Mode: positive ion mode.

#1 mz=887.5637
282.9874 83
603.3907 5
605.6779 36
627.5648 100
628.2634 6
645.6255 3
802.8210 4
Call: Tentatively the lipid PI 38:4 (C47H83O13P, [M+H]+). This scan alone may not settle the call. Eluted at 5225 s.

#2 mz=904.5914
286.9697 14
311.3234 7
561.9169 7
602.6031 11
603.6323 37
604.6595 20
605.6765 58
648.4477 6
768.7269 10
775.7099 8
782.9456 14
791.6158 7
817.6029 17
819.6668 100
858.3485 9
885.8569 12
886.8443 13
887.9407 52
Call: Best ion formula, uncertain: C47H87NO13P+. This scan alone may not settle the call. Much of the strong signal is not assigned to this ion. Eluted at 5226 s.

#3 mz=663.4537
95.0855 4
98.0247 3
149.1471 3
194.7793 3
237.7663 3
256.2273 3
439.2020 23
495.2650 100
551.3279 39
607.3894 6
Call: Fragments: 551.3279 C34H48O4P+, 495.2650 C30H40O4P+, 439.2020 C26H32O4P+. [M+H]+ of C42H63O4P; probably Tris(2,4-di-tert-butylphenyl)phosphate, CC(C)(C)c1ccc(OP(=O)(Oc2ccc(C(C)(C)C)cc2C(C)(C)C)Oc2ccc(C(C)(C)C)cc2C(C)(C)C)c(C(C)(C)C)c1 or a near isomer. Likely class: Organic phosphoric acids and derivatives. Eluted at 5230 s.
Structure candidates for C42H63O4P [M+H]+, most likely first: Tris(2,4-di-tert-butylphenyl)phosphate, CC(C)(C)c1ccc(OP(=O)(Oc2ccc(C(C)(C)C)cc2C(C)(C)C)Oc2ccc(C(C)(C)C)cc2C(C)(C)C)c(C(C)(C)C)c1 43%; tris(3,5-ditert-butylphenyl) phosphate, CC(C)(C)c1cc(OP(=O)(Oc2cc(C(C)(C)C)cc(C(C)(C)C)c2)Oc2cc(C(C)(C)C)cc(C(C)(C)C)c2)cc(C(C)(C)C)c1 4%; other 53%

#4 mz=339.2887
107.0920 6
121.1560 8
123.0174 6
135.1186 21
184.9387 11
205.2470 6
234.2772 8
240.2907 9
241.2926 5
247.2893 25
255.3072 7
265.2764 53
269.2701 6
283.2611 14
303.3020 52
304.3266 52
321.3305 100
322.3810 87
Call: The ion is C21H39O3+. This scan alone may not settle the call. Much of the strong signal is not assigned to this ion. Eluted at 5240 s.

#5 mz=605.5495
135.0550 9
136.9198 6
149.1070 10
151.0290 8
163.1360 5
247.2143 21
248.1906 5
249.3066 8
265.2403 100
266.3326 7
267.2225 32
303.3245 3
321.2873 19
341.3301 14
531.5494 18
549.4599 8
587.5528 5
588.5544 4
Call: The ion is C39H73O4+. This scan alone may not settle the call. Much of the strong signal is not assigned to this ion. Eluted at 5245 s.

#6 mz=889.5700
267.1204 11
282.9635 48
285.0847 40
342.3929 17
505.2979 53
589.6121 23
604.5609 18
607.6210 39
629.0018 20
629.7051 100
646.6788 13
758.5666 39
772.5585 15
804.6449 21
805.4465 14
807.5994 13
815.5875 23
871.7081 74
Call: Best ion formula, uncertain: C47H84O13P+. The selected precursor is its M+2 isotope peak. Eluted at 5251 s.

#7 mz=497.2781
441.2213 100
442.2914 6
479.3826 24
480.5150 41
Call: The ion is C28H43NaO4P+. Another ion of the same compound would help confirm this. Much of the strong signal is not assigned to this ion. Eluted at 5263 s.

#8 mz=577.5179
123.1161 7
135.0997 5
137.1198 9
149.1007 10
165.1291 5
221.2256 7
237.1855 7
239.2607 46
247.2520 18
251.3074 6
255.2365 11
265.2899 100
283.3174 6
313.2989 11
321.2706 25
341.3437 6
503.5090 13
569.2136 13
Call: Best ion formula, uncertain: C37H69O4+. Eluted at 5266 s.

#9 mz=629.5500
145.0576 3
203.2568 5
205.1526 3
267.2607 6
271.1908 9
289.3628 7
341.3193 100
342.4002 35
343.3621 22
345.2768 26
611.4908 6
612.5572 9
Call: Main product ions: 341.3193 C25H41+, 271.1908 C15H27O4+. Best ion formula, uncertain: C41H73O4+. Eluted at 5269 s.

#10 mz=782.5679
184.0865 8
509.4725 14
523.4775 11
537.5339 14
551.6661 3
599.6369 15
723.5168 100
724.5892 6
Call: Best ion formula, uncertain: C42H82NNaO8P+. Likely class: Glycerophospholipids. This scan alone may not settle the call. Eluted at 5280 s.

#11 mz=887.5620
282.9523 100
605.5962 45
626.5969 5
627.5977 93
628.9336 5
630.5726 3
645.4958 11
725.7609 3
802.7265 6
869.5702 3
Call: Best ion formula, uncertain: C47H84O13P+. This scan alone may not settle the call. Eluted at 5291 s.

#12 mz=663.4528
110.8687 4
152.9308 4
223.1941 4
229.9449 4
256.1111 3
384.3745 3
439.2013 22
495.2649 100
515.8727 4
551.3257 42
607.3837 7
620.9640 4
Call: Peaks explained: 495.2649 C30H40O4P+, 439.2013 C26H32O4P+. [M+H]+ of C42H63O4P; probably Tris(2,4-di-tert-butylphenyl)phosphate, CC(C)(C)c1ccc(OP(=O)(Oc2ccc(C(C)(C)C)cc2C(C)(C)C)Oc2ccc(C(C)(C)C)cc2C(C)(C)C)c(C(C)(C)C)c1 or a near isomer. Eluted at 5294 s.
Structure candidates for C42H63O4P [M+H]+, most likely first: Tris(2,4-di-tert-butylphenyl)phosphate, CC(C)(C)c1ccc(OP(=O)(Oc2ccc(C(C)(C)C)cc2C(C)(C)C)Oc2ccc(C(C)(C)C)cc2C(C)(C)C)c(C(C)(C)C)c1 43%; tris(3,5-ditert-butylphenyl) phosphate, CC(C)(C)c1cc(OP(=O)(Oc2cc(C(C)(C)C)cc(C(C)(C)C)c2)Oc2cc(C(C)(C)C)cc(C(C)(C)C)c2)cc(C(C)(C)C)c1 4%; other 53%

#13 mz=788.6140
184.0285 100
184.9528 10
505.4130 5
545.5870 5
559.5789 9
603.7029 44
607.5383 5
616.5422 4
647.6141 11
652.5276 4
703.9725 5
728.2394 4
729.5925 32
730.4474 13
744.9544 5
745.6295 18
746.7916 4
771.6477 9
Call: Best ion formula, uncertain: C44H87NO8P+. This scan alone may not settle the call. Eluted at 5302 s.

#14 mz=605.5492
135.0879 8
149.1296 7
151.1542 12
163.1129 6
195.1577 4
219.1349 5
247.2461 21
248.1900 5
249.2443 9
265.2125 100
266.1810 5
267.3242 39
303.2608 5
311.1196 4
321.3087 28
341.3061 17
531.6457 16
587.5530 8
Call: Best ion formula, uncertain: C39H73O4+. Much of the strong signal is not assigned to this ion. Eluted at 5309 s.

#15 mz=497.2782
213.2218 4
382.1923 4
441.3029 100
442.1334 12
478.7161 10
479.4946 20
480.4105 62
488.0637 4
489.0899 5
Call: The ion is C28H43NaO4P+. Another ion of the same compound would help confirm this. Eluted at 5325 s.

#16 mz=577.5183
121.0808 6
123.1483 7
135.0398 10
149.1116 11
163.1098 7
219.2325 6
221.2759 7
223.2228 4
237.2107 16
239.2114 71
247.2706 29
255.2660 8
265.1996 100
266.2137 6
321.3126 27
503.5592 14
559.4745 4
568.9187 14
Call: The ion is C37H69O4+. This scan alone may not settle the call. Much of the strong signal is not assigned to this ion. Eluted at 5331 s.

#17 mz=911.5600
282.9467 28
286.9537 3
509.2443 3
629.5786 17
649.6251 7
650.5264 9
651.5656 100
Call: Tentatively the lipid PI 38:3 (C47H85O13P, [M+Na]+). This scan alone may not settle the call. Eluted at 5337 s.

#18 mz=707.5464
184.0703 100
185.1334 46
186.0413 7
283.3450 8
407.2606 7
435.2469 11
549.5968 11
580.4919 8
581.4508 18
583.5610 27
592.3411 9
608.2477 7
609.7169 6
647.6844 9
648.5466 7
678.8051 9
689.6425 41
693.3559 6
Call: Best ion formula, uncertain: C41H76N2O5P+. Eluted at 5344 s.

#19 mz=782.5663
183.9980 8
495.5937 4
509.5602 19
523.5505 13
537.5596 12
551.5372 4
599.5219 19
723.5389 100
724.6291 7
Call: The ion is C42H82NNaO8P+. This scan alone may not settle the call. Eluted at 5346 s.

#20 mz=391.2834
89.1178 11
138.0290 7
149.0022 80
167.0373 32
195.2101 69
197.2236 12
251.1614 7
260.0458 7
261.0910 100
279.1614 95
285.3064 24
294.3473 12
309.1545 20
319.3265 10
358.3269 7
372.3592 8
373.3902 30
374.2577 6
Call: Likely formula C24H38O4 ([M+H]+, ion C24H39O4+). Much of the strong signal is not assigned to this ion. Eluted at 5349 s.

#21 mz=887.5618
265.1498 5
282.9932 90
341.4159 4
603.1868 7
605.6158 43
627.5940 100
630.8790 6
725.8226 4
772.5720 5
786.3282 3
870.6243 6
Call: Best ion formula, uncertain: C47H84O13P+. This scan alone may not settle the call. Eluted at 5354 s.

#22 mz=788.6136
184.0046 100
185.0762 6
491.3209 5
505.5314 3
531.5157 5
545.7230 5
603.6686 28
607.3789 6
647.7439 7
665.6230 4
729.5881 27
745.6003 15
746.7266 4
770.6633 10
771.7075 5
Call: Best ion formula, uncertain: C44H87NO8P+. This scan alone may not settle the call. Eluted at 5366 s.

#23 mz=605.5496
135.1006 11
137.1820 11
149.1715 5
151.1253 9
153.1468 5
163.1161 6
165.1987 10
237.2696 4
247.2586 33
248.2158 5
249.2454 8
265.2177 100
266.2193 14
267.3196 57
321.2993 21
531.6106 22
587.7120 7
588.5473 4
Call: The ion is C39H73O4+. This scan alone may not settle the call. Eluted at 5374 s.

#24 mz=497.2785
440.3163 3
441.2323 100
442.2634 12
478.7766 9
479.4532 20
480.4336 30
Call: Best ion formula, uncertain: C28H43NaO4P+. Another ion of the same compound would help confirm this. Eluted at 5391 s.

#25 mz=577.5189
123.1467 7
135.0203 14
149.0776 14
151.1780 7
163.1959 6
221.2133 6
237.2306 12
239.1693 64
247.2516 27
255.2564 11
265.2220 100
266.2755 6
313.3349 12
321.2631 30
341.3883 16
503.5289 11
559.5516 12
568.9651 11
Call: The ion is C37H69O4+. This scan alone may not settle the call. Much of the strong signal is not assigned to this ion. Eluted at 5395 s.

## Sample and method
Sample origin: Homo sapiens
Mass spectrometer: LTQ Orbitrap Velos
Preparation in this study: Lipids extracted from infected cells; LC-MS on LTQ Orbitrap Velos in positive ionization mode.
Treatment: icSARS-CoV delta ORF6 mutant infection
Material: cells
Method: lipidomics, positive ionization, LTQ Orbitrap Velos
Strain: 2B4
Dose: MOI 5
Time: 24 h post-infection
Dataset: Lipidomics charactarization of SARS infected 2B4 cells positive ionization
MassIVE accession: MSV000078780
